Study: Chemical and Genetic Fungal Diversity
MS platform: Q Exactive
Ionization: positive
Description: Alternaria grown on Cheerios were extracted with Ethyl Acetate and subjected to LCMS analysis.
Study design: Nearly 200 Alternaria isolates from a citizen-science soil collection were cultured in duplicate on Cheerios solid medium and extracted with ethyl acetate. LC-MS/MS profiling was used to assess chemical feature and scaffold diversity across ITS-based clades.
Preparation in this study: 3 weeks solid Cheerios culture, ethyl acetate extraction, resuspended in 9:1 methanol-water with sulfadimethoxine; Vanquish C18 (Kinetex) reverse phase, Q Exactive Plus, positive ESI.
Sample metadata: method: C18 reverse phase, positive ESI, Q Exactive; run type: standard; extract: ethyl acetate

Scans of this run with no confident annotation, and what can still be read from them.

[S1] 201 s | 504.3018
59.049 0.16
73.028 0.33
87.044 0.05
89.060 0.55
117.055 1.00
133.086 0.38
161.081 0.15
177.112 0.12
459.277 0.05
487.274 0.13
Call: Likely COC(=O)COCCOCCOCCOCCOCCOCCOCCOCCOCCO (C21H42O12, [M+NH4]+). Confidence 0.77.
Possible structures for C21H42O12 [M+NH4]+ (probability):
COC(=O)COCCOCCOCCOCCOCCOCCOCCOCCOCCO, p=0.77
something else, p=0.23

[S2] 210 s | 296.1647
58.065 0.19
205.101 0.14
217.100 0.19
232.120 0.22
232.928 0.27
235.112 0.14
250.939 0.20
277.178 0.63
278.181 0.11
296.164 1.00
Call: Mass differences fit C3H9NO2 to 205.101. By mass alone: 58.065 C3H8N+.

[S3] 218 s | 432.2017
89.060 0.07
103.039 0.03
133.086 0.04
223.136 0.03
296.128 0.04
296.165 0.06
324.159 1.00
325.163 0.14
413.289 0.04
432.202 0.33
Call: The ion is C23H30NO7+. A better scan would help confirm this. Confidence 0.96.

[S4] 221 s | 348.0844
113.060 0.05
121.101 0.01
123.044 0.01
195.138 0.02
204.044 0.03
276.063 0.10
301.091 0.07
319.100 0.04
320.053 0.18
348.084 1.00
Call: Mass differences fit C2H4 to 320.053. Likely formula C18H15NO5 ([M+Na]+, ion C18H15NNaO5+). Another ion of the same compound would help confirm this. Confidence 0.74.

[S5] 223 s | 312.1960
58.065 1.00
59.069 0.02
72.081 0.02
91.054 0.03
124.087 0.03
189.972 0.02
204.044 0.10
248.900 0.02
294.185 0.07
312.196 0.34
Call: Likely formula C20H25NO2 ([M+H]+, ion C20H26NO2+). Confidence 0.86.

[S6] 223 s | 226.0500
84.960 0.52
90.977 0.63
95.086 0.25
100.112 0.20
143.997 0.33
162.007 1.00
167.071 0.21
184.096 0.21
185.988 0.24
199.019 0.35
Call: Not annotated.

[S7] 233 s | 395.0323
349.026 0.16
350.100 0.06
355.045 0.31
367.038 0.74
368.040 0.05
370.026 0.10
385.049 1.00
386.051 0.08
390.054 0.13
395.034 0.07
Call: Mass differences fit CO to 367.038, CH2O2 to 349.026.

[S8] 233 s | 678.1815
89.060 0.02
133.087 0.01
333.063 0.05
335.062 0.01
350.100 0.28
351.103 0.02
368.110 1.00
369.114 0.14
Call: Formula candidates: C32H33NNaO14+ (score 0.11, explains 100%).

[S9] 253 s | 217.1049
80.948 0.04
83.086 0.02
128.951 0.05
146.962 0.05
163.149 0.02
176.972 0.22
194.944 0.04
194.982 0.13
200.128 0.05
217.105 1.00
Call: No confident match or formula.

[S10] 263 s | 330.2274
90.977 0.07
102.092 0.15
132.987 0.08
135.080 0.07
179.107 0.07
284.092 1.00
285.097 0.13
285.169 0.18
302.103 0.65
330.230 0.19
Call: Mass differences fit C2H7N to 285.169. Ion formula probably C17H32NO5+. A better scan would help confirm this. Much of the strong signal is not assigned to this ion.

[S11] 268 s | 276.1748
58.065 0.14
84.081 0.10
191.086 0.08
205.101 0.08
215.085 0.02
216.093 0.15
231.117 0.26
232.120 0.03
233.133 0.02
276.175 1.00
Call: Mass differences fit C2H7N to 231.117. Likely cyclobenzaprine, CN(C)CCC=C1c2ccccc2C=Cc2ccccc21 (C20H21N, [M+H]+). Confidence 0.75.
Possible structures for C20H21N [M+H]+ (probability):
cyclobenzaprine, CN(C)CCC=C1c2ccccc2C=Cc2ccccc21, p=0.75
something else, p=0.25

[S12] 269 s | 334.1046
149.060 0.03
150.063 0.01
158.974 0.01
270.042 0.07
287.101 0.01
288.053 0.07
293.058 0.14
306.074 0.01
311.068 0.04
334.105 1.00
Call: The ion is C18H17NNaO4+. Another ion of the same compound would help confirm this.

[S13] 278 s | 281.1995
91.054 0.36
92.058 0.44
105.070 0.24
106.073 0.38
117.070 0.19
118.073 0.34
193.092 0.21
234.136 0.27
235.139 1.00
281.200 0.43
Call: By mass alone: 117.070 C9H9+, 105.070 C8H9+, 91.054 C7H7+. Commonly read as 91.054 (benzyl or tropylium), though other structures fit.

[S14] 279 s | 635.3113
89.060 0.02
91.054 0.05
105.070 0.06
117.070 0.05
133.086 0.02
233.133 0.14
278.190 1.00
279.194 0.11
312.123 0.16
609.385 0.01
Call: By mass alone: 105.070 C8H9+, 91.054 C7H7+.

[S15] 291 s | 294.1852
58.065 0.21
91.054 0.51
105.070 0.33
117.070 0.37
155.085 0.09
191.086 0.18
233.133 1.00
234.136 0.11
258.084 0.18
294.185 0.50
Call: Likely Amitriptylinoxide, C[N+](C)([O-])CCC=C1c2ccccc2CCc2ccccc21 (C20H23NO, [M+H]+). Confidence 0.81.
Possible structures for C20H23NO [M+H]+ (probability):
Amitriptylinoxide, C[N+](C)([O-])CCC=C1c2ccccc2CCc2ccccc21, p=0.81
something else, p=0.19

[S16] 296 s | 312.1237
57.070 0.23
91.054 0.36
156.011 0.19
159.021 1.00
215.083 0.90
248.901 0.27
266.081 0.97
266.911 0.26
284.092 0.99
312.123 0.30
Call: Mass differences fit C2H4 to 284.092, C2H6O to 266.081. By mass alone: 91.054 C7H7+, 57.070 C4H9+. Commonly read as 91.054 (benzyl or tropylium), though other structures fit.

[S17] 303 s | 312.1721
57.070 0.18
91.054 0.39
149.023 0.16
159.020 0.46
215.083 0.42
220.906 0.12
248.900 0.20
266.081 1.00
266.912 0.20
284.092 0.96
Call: Ion formula probably C17H27ClNO2+. Much of the strong signal is not assigned to this ion.

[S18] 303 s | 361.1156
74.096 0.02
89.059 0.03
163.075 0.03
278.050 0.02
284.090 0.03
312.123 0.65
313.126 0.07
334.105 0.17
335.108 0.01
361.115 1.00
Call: Mass differences fit HCN to 334.105. Formula candidates: C14H22N2O7P+ (score 0.13, explains 68%).

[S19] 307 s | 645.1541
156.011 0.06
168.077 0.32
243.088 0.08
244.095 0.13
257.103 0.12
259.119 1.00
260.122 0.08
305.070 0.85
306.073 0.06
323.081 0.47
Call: Ion formula probably C26H29N8O8S2+. Confidence 0.86.

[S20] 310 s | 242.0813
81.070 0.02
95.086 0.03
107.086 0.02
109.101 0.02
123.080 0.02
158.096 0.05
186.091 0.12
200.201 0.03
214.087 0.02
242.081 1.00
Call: Mass differences fit CO to 214.087. Likely formula C14H11NO3 ([M+H]+, ion C14H12NO3+).

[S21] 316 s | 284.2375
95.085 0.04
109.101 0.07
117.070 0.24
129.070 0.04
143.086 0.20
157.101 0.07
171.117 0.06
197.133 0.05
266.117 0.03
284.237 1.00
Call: Likely formula C20H29N ([M+H]+, ion C20H30N+). Confidence 0.90.
Possible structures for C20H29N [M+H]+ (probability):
CN(C)CCC=C1c2ccccc2CCC2CCCCC12, p=0.28
something else, p=0.72

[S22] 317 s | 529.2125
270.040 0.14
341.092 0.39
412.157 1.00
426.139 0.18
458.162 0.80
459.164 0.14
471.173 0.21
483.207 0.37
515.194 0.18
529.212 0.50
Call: Mass differences fit CH2O2 to 483.207.

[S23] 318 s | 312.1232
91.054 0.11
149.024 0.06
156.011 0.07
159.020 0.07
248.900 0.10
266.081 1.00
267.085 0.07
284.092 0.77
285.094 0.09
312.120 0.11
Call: Mass differences fit C2H4 to 284.092, C2H6O to 266.081. By mass alone: 91.054 C7H7+. Formula candidates: C18H18NO4+ (score 0.77, explains 53%).

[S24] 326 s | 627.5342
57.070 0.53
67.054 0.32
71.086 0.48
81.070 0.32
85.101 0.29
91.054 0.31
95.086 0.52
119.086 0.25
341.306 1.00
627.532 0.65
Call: Likely formula C41H72O5 ([M+H-H2O]+, ion C41H71O4+). Confidence 0.79.

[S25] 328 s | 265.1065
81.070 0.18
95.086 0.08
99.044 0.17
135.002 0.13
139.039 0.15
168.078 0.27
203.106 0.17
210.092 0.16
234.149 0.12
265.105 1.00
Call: By mass alone: 139.039 C7H7O3+, 99.044 C5H7O2+, 95.086 C7H11+, 81.070 C6H9+. Formula candidates: C14H17O5+ (score 0.29, explains 71%).

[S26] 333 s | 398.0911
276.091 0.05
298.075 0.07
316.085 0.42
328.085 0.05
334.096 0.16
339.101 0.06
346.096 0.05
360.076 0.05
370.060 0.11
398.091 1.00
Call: Mass differences fit C2H4 to 370.060. Formula candidates: C17H20NO8S+ (score 0.21, explains 71%).

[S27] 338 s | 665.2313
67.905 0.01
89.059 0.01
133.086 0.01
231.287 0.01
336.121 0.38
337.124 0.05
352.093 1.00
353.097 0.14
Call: Formula candidates: C32H38N2NaO12+ (score 0.22, explains 92%).

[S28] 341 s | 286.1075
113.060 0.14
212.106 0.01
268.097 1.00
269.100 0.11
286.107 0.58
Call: Mass differences fit H2O to 268.097. Likely formula C16H15NO4 ([M+H]+, ion C16H16NO4+). Confidence 0.81.
Possible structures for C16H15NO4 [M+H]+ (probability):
Coumarin 343, O=C(O)c1cc2cc3c4c(c2oc1=O)CCCN4CCC3, p=0.41
something else, p=0.59

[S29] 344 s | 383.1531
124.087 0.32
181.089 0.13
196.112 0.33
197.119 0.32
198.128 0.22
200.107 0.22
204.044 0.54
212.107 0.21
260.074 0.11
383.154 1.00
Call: Likely formula C20H22N4O2S ([M+H]+, ion C20H23N4O2S+). Confidence 0.75.

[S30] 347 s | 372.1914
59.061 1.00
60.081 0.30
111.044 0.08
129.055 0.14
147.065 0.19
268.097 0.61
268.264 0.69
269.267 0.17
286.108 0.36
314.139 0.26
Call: By mass alone: 147.065 C6H11O4+, 129.055 C6H9O3+, 111.044 C6H7O2+, 60.081 C3H10N+, 59.061 C2H7N2+.
